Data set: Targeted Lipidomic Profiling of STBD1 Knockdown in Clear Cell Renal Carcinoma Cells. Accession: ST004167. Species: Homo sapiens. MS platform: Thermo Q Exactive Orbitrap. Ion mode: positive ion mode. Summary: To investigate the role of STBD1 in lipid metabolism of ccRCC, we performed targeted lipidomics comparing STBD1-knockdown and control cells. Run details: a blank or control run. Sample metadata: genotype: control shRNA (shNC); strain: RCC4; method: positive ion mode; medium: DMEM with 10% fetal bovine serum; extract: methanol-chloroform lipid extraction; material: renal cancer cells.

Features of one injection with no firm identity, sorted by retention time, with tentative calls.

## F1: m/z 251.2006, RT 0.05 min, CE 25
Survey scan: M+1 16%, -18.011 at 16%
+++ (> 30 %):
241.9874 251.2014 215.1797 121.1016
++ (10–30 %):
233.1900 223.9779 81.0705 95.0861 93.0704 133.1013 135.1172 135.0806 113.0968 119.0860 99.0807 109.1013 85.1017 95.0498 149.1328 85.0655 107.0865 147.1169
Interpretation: Precursor loses H2O to 233.1900, 2 H2O to 215.1797. Assigned ions: 215.1797 C16H23+, 133.1013 C10H13+, 121.1016 C9H13+, 95.0861 C7H11+, 93.0704 C7H9+, 81.0705 C6H9+. Ion formula C16H27O2+; adduct and structure open.

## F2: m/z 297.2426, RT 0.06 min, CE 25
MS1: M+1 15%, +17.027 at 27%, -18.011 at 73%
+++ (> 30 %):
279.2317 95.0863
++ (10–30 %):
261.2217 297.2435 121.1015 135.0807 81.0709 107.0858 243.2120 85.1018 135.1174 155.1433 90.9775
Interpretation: Precursor loses 2 H2O to 261.2217, 3 H2O to 243.2120. Fragments: 261.2217 C18H29O+, 135.0807 C9H11O+, 121.1015 C9H13+, 95.0863 C7H11+. Ion formula C18H33O3+; adduct and structure open.

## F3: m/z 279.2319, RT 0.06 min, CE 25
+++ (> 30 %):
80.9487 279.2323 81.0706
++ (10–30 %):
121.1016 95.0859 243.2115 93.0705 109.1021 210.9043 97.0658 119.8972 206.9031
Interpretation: Main product ions: 243.2115 C18H27+, 121.1016 C9H13+, 109.1021 C8H13+, 95.0859 C7H11+, 93.0705 C7H9+, 81.0706 C6H9+. Tentative composition C18H31O2+. The spectrum may be mixed.

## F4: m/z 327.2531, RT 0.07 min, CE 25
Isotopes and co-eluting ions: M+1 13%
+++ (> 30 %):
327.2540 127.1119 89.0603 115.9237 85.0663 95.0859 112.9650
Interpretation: Fragments: 127.1119 C8H15O+, 95.0859 C7H11+. Tentative composition C19H35O4+.

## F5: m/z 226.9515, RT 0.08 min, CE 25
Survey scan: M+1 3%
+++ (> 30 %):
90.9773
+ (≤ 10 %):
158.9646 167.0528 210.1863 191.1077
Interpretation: Reads as salt cluster ion (C3HO4F3Na3+).

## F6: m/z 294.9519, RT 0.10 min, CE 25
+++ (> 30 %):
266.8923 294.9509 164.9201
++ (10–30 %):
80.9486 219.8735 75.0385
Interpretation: Reads as inorganic or metal-containing ion. The spectrum may be mixed.

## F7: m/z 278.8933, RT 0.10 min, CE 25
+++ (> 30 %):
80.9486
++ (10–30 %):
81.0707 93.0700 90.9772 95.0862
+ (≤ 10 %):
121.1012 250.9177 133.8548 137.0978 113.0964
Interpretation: Reads as inorganic or metal-containing ion. This scan alone may not settle the call. The spectrum may be mixed.

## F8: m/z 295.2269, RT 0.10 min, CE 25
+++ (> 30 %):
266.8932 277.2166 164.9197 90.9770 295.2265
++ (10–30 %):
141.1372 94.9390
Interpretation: Precursor loses H2O to 277.2166. Tentative composition C18H31O3+. This scan alone may not settle the call. Some main peaks are unassigned, so the spectrum may be mixed. The spectrum may be mixed.

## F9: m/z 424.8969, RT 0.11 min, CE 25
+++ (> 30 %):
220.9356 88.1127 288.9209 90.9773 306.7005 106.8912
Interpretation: Reads as inorganic or metal-containing ion. The spectrum may be mixed.

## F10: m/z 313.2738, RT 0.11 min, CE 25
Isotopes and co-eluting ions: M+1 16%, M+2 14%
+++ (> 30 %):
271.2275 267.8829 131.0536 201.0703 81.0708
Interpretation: Precursor loses C3H6 to 271.2275. Fragments: 271.2275 C16H31O3+, 81.0708 C6H9+. Ion formula C19H37O3+; adduct and structure open. Some main peaks are unassigned, so the spectrum may be mixed.

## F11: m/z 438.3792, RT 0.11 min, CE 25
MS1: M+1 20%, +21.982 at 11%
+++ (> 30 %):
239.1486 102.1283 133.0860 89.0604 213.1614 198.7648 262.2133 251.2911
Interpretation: Ion formula C23H52NO6+; adduct and structure open. This scan alone may not settle the call.

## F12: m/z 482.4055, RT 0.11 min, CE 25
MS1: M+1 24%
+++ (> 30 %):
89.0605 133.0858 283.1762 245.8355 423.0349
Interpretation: Ion C25H56NO7+, likely [M+NH4]+ of C25H52O7; structure open. Likely class: Organooxygen compounds. This scan alone may not settle the call.
Candidates for C25H52O7 [M+NH4]+, with the chance of each: CCCCCCCCCCCCCOCCOCCOCCOCCOCCOCCO 0.30; CCCCCCCCCCCC(C)OCCOCCOCCOCCOCCOCCO (in silico) 0.04; CC(C)CCCCCCCCCCOCCOCCOCCOCCOCCOCCO 0.03; other 0.63

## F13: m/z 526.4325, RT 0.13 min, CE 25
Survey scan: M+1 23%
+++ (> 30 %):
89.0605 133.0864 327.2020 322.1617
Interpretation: Ion C27H60NO8+, likely [M+NH4]+ of C27H56O8; structure open.

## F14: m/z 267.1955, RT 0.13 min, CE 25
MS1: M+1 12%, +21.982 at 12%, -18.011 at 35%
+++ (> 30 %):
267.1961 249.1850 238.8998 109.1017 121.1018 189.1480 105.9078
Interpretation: Precursor loses H2O to 249.1850. Assigned ions: 121.1018 C9H13+, 109.1017 C8H13+. Tentative composition C16H27O3+.

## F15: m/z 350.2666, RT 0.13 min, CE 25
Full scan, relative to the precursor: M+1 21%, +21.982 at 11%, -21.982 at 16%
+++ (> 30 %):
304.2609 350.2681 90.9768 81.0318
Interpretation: Tentative composition C19H37NNaO3+. This scan alone may not settle the call.
